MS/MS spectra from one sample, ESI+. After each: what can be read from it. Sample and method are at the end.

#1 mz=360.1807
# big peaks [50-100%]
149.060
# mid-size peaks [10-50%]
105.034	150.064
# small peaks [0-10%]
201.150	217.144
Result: Main product ions: 217.144 C11H21O4+, 201.150 C11H21O3+, 149.060 C9H9O2+, 105.034 C7H5O+. Ion formula probably C20H26NO5+. It comes off at 6.0 min.

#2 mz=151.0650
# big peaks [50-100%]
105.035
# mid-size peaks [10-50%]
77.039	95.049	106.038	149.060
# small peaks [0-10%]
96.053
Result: Small ions: 95.049 C6H7O+, 77.039 C6H5+. No formula scored well. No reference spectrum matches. It comes off at 6.0 min.

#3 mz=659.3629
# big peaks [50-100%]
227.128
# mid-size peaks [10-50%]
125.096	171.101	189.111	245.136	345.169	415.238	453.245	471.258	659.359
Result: Ion formula probably C33H55O13+. This scan alone may not settle the call. It comes off at 5.7 min.

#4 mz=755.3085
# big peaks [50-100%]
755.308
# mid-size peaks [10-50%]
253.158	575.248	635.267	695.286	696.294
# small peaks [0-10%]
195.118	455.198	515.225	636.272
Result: Precursor loses C2H4O2 to 695.286. Peaks explained: 635.267 C30H44NaO13+, 575.248 C28H40NaO11+, 253.158 C16H22NaO+. Ion formula probably C34H52NaO17+. It comes off at 5.5 min.

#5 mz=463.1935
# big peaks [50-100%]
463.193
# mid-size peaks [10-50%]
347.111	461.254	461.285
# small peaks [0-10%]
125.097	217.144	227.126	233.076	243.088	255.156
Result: Ion formula probably C22H32NaO9+. This scan alone may not settle the call. It comes off at 5.4 min.

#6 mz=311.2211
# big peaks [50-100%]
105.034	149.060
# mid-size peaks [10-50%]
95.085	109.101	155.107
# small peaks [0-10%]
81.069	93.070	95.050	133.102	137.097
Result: Ion formula C18H31O4+; adduct and structure open. This scan alone may not settle the call. It comes off at 6.0 min.

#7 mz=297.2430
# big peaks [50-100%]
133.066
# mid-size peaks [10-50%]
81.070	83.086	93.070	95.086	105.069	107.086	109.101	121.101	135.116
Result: Ion formula probably C18H33O3+. It comes off at 5.5 min.

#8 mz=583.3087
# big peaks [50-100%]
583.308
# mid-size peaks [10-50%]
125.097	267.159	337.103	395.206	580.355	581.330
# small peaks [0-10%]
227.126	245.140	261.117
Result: C28H48NaO11+; most likely C28H48O11 as [M+Na]+. No structure assigned. This scan alone may not settle the call. It comes off at 5.6 min.

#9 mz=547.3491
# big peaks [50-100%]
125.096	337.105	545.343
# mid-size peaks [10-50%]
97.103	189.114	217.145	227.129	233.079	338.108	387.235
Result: Ion formula probably C28H51O10+. This scan alone may not settle the call. It comes off at 5.6 min.

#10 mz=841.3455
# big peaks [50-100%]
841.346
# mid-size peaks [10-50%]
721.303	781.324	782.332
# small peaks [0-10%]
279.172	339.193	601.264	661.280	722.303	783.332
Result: Precursor loses C2H4O2 to 781.324, C6H12O6 to 661.280. No formula scored well. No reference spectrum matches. It comes off at 5.7 min.

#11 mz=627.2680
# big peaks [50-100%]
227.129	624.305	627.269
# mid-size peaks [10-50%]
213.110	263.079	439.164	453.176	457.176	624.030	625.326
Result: No formula scored well. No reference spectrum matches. It comes off at 5.7 min.

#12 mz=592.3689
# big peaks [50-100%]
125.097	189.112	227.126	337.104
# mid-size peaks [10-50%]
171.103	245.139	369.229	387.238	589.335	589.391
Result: Ion formula probably C29H54NO11+. This ion alone may not settle the call. It comes off at 5.8 min.

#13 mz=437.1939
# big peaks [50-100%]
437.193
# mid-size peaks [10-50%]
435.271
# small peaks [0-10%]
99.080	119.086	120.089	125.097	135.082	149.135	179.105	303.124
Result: Ion formula probably C24H30NaO6+. This scan alone may not settle the call. It comes off at 5.8 min.

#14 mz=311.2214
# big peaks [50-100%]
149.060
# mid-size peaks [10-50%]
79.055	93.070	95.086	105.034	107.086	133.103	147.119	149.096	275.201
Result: Precursor loses 2 H2O to 275.201. Fragments: 149.060 C9H9O2+, 105.034 C7H5O+. C18H31O4+; most likely C18H30O4 as [M+H]+. No structure assigned. It comes off at 5.5 min.

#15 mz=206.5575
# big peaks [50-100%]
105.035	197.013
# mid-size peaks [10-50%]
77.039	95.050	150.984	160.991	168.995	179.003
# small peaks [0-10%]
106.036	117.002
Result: No formula scored well. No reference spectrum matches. It comes off at 6.1 min.

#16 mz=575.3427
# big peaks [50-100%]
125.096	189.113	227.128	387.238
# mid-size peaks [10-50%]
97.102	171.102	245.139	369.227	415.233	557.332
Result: Precursor loses H2O to 557.332. Fragments: 227.128 C12H19O4+, 189.113 C9H17O4+, 125.096 C8H13O+. Ion formula probably C29H51O11+. It comes off at 5.7 min.

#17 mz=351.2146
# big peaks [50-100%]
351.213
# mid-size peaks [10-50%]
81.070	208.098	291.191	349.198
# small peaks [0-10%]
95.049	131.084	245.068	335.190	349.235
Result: Ion formula probably C18H32NaO5+. This scan alone may not settle the call. It comes off at 5.5 min.

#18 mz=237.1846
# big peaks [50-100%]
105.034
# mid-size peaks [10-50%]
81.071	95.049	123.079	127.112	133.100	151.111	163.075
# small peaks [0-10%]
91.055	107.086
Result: Fragments: 151.111 C10H15O+, 127.112 C8H15O+, 105.034 C7H5O+, 95.049 C6H7O+. C15H25O2+; most likely C15H24O2 as [M+H]+. No structure assigned. It comes off at 5.3 min.

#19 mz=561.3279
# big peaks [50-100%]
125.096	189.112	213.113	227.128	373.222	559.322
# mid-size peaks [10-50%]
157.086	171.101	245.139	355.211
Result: Assigned ions: 373.222 C19H33O7+, 227.128 C12H19O4+, 213.113 C11H17O4+, 189.112 C9H17O4+, 171.101 C9H15O3+, 125.096 C8H13O+. Ion formula probably C28H49O11+. It comes off at 5.5 min.

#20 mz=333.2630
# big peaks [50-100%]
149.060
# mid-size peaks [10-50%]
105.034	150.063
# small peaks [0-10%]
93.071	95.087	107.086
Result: Ion formula C18H37O5+; adduct and structure open. This scan alone may not settle the call. It comes off at 5.5 min.

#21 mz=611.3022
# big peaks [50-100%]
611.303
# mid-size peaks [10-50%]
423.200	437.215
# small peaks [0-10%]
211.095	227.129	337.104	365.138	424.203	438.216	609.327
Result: Fragments: 437.215 C21H34NaO8+, 423.200 C20H32NaO8+, 227.129 C12H19O4+, 211.095 C9H16NaO4+. Ion formula probably C29H48NaO12+. It comes off at 5.7 min.

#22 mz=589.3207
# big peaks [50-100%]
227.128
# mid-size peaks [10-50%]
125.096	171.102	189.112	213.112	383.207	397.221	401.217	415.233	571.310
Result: Precursor loses H2O to 571.310. Fragment formulas: 401.217 C20H33O8+, 227.128 C12H19O4+. Ion formula probably C29H49O12+. It comes off at 5.6 min.

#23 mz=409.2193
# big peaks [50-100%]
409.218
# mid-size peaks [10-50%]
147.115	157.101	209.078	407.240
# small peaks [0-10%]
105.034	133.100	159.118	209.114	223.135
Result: No formula scored well. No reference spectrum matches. It comes off at 5.9 min.

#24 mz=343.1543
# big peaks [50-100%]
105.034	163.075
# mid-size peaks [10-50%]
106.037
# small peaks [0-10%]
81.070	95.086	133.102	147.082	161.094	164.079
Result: Peaks explained: 163.075 C10H11O2+, 105.034 C7H5O+, 95.086 C7H11+. Tentatively Di(propylene glycol) dibenzoate, CC(COCC(C)OC(=O)c1ccccc1)OC(=O)c1ccccc1 (C20H22O5, [M+H]+). Class: Benzene and substituted derivatives. It comes off at 5.4 min.
Candidates for C20H22O5 [M+H]+, with the chance of each: Di(propylene glycol) dibenzoate, CC(COCC(C)OC(=O)c1ccccc1)OC(=O)c1ccccc1 0.58; 2-(2-benzoyloxypropoxy)propyl benzoate, CC(COC(=O)c1ccccc1)OCC(C)OC(=O)c1ccccc1 0.11; 3-(3-benzoyloxypropoxy)propyl benzoate, O=C(OCCCOCCCOC(=O)c1ccccc1)c1ccccc1 0.10; 2-(1-benzoyloxypropan-2-yloxy)propyl benzoate, CC(COC(=O)c1ccccc1)OC(C)COC(=O)c1ccccc1 0.09; not listed 0.12

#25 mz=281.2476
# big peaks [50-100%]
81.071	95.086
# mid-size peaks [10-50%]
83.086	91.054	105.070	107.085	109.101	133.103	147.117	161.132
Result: Assigned ions: 109.101 C8H13+, 95.086 C7H11+, 83.086 C6H11+, 81.071 C6H9+. Tentatively the lipid FA 18:1;O (C18H34O3, [M+H-H2O]+). It comes off at 6.1 min.

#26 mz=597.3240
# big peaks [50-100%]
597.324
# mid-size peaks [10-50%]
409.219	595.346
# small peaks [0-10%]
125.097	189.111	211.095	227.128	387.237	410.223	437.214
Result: Fragments: 437.214 C21H34NaO8+, 409.219 C20H34NaO7+, 227.128 C12H19O4+, 211.095 C9H16NaO4+. Ion formula probably C29H50NaO11+. It comes off at 5.7 min.

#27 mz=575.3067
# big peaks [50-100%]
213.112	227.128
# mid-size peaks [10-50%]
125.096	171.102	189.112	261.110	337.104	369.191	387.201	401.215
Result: Ion formula probably C28H47O12+. It comes off at 5.5 min.

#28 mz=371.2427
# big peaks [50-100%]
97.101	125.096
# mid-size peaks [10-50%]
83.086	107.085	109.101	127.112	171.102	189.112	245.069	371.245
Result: Ion formula probably C20H35O6+. This ion alone may not settle the call. It comes off at 6.2 min.

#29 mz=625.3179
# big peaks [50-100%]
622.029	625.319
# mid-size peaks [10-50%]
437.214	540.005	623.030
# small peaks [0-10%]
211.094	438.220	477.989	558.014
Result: Ion formula probably C30H50NaO12+. This scan alone may not settle the call. Much of the strong signal is not assigned to this ion. It comes off at 5.9 min.

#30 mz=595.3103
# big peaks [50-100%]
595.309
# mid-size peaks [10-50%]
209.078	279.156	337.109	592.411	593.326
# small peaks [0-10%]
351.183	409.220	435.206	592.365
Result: No formula scored well. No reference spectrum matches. It comes off at 5.6 min.

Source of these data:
Organism: Homo sapiens
Mass spectrometer: maXis
Preparation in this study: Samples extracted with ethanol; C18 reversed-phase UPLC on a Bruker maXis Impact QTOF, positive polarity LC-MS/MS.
Method: C18 RP-UPLC maXis Impact positive mode
Material: oral cavity swab
Clinical group: healthy late preterm infant
Repository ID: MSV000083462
